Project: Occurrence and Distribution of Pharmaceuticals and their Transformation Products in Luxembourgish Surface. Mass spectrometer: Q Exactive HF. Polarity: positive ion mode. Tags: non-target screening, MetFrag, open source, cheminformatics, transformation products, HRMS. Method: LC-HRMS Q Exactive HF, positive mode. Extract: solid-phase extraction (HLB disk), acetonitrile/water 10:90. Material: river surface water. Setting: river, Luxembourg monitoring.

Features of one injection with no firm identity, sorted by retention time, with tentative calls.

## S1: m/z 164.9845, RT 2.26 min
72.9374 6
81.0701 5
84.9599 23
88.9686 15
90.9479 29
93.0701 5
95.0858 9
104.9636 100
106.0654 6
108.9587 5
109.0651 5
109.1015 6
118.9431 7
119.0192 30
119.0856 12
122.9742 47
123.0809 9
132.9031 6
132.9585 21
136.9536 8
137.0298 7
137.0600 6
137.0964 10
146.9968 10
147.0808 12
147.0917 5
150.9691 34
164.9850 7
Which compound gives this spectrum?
Likely iron adduct ion: FeC3H9O4+.

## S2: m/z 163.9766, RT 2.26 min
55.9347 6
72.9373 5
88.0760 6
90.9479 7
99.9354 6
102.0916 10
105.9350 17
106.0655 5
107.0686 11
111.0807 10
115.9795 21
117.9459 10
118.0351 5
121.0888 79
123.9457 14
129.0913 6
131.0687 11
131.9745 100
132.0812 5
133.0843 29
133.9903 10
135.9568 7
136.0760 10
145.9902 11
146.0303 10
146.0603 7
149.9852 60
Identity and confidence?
Likely iron adduct ion: FeC3H8O4+.

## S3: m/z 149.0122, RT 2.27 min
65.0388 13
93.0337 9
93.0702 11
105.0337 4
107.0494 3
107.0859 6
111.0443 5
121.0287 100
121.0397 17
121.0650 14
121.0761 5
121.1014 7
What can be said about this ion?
No annotation.

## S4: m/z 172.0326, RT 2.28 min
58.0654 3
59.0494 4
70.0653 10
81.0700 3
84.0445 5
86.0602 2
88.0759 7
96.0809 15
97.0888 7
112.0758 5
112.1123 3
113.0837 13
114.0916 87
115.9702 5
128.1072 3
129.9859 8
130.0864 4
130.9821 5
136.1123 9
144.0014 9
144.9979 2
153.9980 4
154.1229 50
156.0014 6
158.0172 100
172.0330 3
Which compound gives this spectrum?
Tentative composition C3H7N3NaO4+. This ion alone may not settle the call.

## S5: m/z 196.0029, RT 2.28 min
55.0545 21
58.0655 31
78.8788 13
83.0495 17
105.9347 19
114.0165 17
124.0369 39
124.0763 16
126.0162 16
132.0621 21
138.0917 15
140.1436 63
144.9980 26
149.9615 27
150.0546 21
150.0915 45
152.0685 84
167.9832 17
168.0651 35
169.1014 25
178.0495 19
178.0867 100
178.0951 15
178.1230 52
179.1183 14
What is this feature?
Likely iron adduct ion: FeC4H12O5+. This scan alone may not settle the call.

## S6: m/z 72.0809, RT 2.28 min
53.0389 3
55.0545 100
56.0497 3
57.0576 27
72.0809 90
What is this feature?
Composition C4H10N+; not identified further.
Fragment ions: m/z 72.0809 precursor; m/z 55.0545 C4H7+ (NH3 lost)

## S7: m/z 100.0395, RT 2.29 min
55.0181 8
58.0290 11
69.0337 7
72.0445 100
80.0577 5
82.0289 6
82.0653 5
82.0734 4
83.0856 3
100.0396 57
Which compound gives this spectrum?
Tentatively Succinimide, O=C1CCC(=O)N1 (C4H5NO2, [M+H]+).
Candidates for C4H5NO2 [M+H]+, with the chance of each: 0.53 Succinimide, O=C1CCC(=O)N1; 0.12 5-iminooxolan-2-one, N=C1CCC(=O)O1; 0.35 not listed
Fragment ions: m/z 100.0396 precursor; m/z 82.0289 C4H4NO+ (H2O lost); m/z 72.0445 C3H6NO+ (CO lost); m/z 58.0290 C2H4NO+ (C2H2O lost); m/z 55.0181 C3H3O+ (CH3NO lost)

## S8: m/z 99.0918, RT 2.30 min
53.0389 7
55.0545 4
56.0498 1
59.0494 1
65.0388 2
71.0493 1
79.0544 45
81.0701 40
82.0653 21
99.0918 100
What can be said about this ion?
Composition C5H11N2+; not identified further. This scan alone may not settle the call.
